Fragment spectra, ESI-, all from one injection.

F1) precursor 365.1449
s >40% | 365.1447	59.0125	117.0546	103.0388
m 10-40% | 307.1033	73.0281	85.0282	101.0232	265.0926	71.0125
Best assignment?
Ion C15H25O10-, likely [M-H]- of C15H26O10; structure open. CE 27.5.

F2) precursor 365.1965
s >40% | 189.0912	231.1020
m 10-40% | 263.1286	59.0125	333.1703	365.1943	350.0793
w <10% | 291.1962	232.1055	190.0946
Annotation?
Best ion formula, uncertain: C20H29O6-. CE 27.5.

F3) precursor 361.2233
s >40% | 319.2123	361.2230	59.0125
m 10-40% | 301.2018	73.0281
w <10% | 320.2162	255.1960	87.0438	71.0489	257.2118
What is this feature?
Precursor loses C2H2O to 319.2123, C2H4O2 to 301.2018. CE 27.5.

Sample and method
Organism listed for the study: Citrus trifoliata
MS platform: Q Exactive
Data set: Reference metabolome of Citrus trifoliata, several tissues, redundant spectra removed
